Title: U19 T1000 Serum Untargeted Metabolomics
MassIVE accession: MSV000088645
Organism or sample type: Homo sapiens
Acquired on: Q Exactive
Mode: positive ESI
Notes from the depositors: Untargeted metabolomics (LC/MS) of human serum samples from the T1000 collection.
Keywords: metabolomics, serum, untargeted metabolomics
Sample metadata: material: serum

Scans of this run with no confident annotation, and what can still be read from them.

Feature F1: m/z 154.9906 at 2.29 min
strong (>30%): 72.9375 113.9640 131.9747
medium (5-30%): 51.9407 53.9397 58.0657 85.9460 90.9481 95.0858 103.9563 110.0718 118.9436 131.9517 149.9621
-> Reads as inorganic or metal-containing ion. Confidence 0.80.

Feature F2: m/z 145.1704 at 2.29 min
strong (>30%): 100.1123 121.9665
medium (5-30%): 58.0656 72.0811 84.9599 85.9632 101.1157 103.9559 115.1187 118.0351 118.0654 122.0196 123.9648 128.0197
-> Likely formula C8H20N2 ([M+H]+, ion C8H21N2+). Much of the strong signal is not assigned to this ion.

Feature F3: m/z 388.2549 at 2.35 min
strong (>30%): 89.0599 [C4H9O2+ (piece *CCOCCO)] 133.0864 [C6H13O3+ (piece *CCOCCOCCO)]
medium (5-30%): 94.0407 101.0383 [C8H5+] 134.0892 167.0336 [C8H7O4+] 177.1125 [C8H17O4+ (piece *CCOCCOCCOCCO)] 184.2103 195.0867 [C7H15O6+] 212.7511 309.9139 371.2274 [C16H35O9+ (NH3 lost)]
weak (<5%): 63.9642 65.0351
-> Likely Octaethylene glycol, OCCOCCOCCOCCOCCOCCOCCOCCO (C16H34O9, [M+NH4]+). Confidence 0.88.
Chance of each structure for C16H34O9 [M+NH4]+: 88% Octaethylene glycol, OCCOCCOCCOCCOCCOCCOCCOCCO | 12% none of these

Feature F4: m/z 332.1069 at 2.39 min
strong (>30%): 136.0762 [C8H10NO+ (piece *c1ncc(C)c(OC)c1C)] 151.0995 [C9H13NO+•] 198.0590 [C9H12NO2S+ (piece *S(=O)Cc1ncc(C)c(OC)c1C)]
medium (5-30%): 135.0557 [C7H7N2O+ (piece *c1nc2ccc(O)cc2[nH]1)] 152.1029 168.1022 [C9H14NO2+] 180.0354 180.0482 [C9H10NOS+] 199.0625 314.0964 [C16H16N3O2S+ (H2O lost)] 332.1068 [C16H18N3O3S+ precursor]
weak (<5%): 150.0915 [C9H12NO+ (piece *Cc1ncc(C)c(OC)c1C)] 181.0434 [C8H9N2OS+] 315.0993
-> Likely COc1c(C)cnc(CS(=O)c2nc3ccc(O)cc3[nH]2)c1C (C16H17N3O3S, [M+H]+). Likely class: Benzimidazoles. Confidence 0.73.
Chance of each structure for C16H17N3O3S [M+H]+: 73% COc1c(C)cnc(CS(=O)c2nc3ccc(O)cc3[nH]2)c1C | 3% COc1c(C)cnc(CS(=O)c2nc3c([nH]2)C=CCC3=O)c1C | 24% none of these

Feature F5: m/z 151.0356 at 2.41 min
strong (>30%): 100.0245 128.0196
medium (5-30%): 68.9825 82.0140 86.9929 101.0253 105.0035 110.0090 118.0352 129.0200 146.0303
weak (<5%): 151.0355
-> Likely magnesium adduct ion: MgC5H7N2O2+. Confidence 0.79.

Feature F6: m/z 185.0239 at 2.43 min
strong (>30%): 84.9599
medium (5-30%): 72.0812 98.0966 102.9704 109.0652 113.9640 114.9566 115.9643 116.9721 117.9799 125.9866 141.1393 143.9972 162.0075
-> Reads as inorganic or metal-containing ion. Confidence 0.80.

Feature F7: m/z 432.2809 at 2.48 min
strong (>30%): 89.0599 [C4H9O2+ (piece *CCOCCO)] 133.0863 [C6H13O3+ (piece *CCOCCOCCO)]
medium (5-30%): 177.1127 [C8H17O4+ (piece *CCOCCOCCOCCO)] 415.2544 [C18H39O10+ (NH3 lost)]
-> Likely Nonaethylene glycol, OCCOCCOCCOCCOCCOCCOCCOCCOCCO (C18H38O10, [M+NH4]+). Likely class: Organooxygen compounds. Confidence 0.87.
Chance of each structure for C18H38O10 [M+NH4]+: 87% Nonaethylene glycol, OCCOCCOCCOCCOCCOCCOCCOCCOCCO | 13% none of these

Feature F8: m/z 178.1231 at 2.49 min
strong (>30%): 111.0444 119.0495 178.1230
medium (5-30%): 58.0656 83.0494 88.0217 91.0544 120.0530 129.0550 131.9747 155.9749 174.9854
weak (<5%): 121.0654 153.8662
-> The ion is C11H16NO+. This scan alone may not settle the call.

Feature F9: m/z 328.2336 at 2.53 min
strong (>30%): 89.0599 [C4H9O2+] 133.0863 [C6H13O3+]
medium (5-30%): 59.0496 [C3H7O+] 87.0442 [C4H7O2+] 103.0755 [C5H11O2+] 116.1072 123.1172 [C9H15+] 134.0898 147.1019 [C7H15O3+] 177.1125 [C8H17O4+] 191.1281 311.2060
weak (<5%): 226.7758 267.2567
-> Tentatively COCCOCCOCCOCCOCCOCCOC (C14H30O7, [M+NH4]+). Confidence 0.60.
Chance of each structure for C14H30O7 [M+NH4]+: 60% COCCOCCOCCOCCOCCOCCOC | 40% none of these

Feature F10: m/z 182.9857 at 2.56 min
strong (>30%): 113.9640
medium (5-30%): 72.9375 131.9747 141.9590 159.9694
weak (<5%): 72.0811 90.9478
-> Reads as inorganic or metal-containing ion. Confidence 0.80.

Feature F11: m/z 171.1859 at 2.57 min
strong (>30%): 100.1122 [C6H14N+ (C4H9N lost)]
medium (5-30%): 67.0546 [C5H7+] 72.0811 [C4H10N+ (C6H13N lost)] 84.9598 88.9528 101.1157 109.1014 111.0807 113.1078 [C6H13N2+ (C4H10 lost)] 128.1437 [C8H18N+ (C2H5N lost)] 130.9669 142.1469 148.9773 171.1859 [C10H23N2+ precursor]
-> Likely formula C10H22N2 ([M+H]+, ion C10H23N2+). Confidence 0.86.

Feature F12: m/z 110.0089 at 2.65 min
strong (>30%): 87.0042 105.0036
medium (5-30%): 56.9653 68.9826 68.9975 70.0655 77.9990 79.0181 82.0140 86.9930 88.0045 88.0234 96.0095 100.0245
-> Likely magnesium adduct ion: MgC3H4NO2+. Confidence 0.94.

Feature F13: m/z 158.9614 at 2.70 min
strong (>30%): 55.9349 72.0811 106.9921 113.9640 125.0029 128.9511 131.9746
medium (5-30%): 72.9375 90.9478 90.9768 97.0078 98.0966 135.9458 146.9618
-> Reads as inorganic or metal-containing ion. Confidence 0.80.

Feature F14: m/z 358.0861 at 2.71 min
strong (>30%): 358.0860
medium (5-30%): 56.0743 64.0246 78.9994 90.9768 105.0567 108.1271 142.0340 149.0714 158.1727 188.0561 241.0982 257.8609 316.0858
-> The ion is C17H16N3O4S+. Another ion of the same compound would help confirm this.

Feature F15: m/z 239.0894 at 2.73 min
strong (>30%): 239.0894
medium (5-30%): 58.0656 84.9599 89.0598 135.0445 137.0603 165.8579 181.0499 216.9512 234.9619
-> The ion is C10H16NaO5+. Another ion of the same compound would help confirm this.

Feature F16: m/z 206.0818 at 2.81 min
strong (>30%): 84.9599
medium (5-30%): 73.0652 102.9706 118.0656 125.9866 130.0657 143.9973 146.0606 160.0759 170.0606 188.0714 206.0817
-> Best ion formula, uncertain: C11H12NO3+. Much of the strong signal is not assigned to this ion.

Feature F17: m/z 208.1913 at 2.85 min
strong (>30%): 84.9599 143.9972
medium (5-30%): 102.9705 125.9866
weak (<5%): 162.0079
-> Best ion formula, uncertain: C10H26NO3+. The call may need more than this one scan. Much of the strong signal is not assigned to this ion.

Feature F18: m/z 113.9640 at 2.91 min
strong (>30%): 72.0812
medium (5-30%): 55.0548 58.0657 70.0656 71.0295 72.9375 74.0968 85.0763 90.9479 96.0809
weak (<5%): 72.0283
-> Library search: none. Formula: undetermined.

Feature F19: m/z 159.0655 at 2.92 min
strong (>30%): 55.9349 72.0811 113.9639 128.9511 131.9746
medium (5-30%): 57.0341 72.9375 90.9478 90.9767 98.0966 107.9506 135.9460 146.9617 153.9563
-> The ion is C7H11O4+. This scan alone may not settle the call. Much of the strong signal is not assigned to this ion.

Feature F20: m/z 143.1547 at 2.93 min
strong (>30%): 84.9599 100.1122 [C6H14N+ (C2H5N lost)] 114.1154
medium (5-30%): 70.0130 72.0811 [C4H10N+ (C4H9N lost)] 79.0181 85.0762 [C4H9N2+ (C4H10 lost)] 88.0233 102.9704 120.0239 121.9664 143.1546 [C8H19N2+ precursor]
weak (<5%): 115.1188 120.9811
-> Likely formula C8H18N2 ([M+H]+, ion C8H19N2+). Confidence 0.75.

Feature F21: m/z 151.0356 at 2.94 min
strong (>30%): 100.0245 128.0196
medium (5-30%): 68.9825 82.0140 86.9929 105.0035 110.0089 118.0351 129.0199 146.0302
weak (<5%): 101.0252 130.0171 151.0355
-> Likely magnesium adduct ion: MgC5H7N2O2+. Confidence 0.79.

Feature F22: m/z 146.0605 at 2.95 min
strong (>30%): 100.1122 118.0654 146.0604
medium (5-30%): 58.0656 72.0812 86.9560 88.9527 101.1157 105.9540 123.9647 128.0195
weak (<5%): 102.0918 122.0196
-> The ion is C9H8NO+. Much of the strong signal is not assigned to this ion.

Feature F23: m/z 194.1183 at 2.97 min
strong (>30%): 135.0444 [C8H7O2+ (C3H9N lost)] 194.1181 [C11H16NO2+ precursor]
medium (5-30%): 58.0656 [C3H8N+] 91.8917 130.0172 135.1172 [C10H15+ (CHNO2 lost)] 138.0666 149.9618 172.9778
weak (<5%): 89.0599 125.9644 131.9514 136.0479 148.0760 [C9H10NO+ (C2H6O lost)]
-> Best ion formula, uncertain: C11H16NO2+. Confidence 0.62.
Chance of each structure: 34% (3-carboxyphenyl)methyl-trimethylazanium, C[N+](C)(C)Cc1cccc(C(=O)O)c1 as [M]+ | 12% (4-carboxyphenyl)methyl-trimethylazanium, C[N+](C)(C)Cc1ccc(C(=O)O)cc1 as [M]+ | 5% 1,3-Benzodioxolylbutanamine, CCC(N)Cc1ccc2c(c1)OCO2 as [M+H]+ | 49% none of these

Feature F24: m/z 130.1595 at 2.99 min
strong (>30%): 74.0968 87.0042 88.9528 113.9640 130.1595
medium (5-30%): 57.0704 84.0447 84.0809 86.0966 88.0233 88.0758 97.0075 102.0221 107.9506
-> Best ion formula, uncertain: C8H20N+. This scan alone may not settle the call. Much of the strong signal is not assigned to this ion.

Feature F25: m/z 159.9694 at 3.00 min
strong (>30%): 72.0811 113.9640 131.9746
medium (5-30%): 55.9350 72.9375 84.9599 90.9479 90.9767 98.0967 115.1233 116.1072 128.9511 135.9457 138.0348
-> Reads as inorganic or metal-containing ion. Confidence 0.80.

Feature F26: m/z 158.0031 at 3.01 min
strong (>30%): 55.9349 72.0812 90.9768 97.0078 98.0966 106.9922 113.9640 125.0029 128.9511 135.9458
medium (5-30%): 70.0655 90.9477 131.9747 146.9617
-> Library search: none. Formula: undetermined.

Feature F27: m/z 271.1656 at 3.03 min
strong (>30%): 90.9767 130.0503 [C5H8NO3+] 147.0769 [C5H11N2O3+] 183.0809
medium (5-30%): 84.0446 [C4H6NO+] 86.0968 [C5H12N+] 97.1016 [C7H13+] 101.0713 [C4H9N2O+] 125.0966 [C8H13O+] 126.1283 [C8H16N+] 129.0662 [C5H9N2O2+] 135.0035 142.1231 [C8H16NO+] 271.1660 [C13H23N2O4+ precursor]
-> A weak lead: FA 8:1 amide of glutamine, C13H22N2O4, [M+H]+. Confidence 0.67.

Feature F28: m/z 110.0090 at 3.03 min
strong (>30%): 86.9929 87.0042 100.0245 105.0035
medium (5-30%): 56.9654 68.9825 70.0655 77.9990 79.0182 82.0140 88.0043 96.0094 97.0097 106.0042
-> Likely magnesium adduct ion: MgC3H4NO2+. Confidence 0.94.

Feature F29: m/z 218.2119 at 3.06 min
strong (>30%): 218.2118 [C12H28NO2+ precursor]
medium (5-30%): 82.9452 88.0759 106.0865
weak (<5%): 70.0656 71.0495 [C4H7O+] 71.0858 [C5H11+] 90.9768 95.0857 [C7H11+] 97.0652 [C6H9O+] 102.0916 176.9728 199.1696 200.2014 [C12H26NO+ (H2O lost)]
-> The ion is C12H28NO2+. Confidence 1.00.
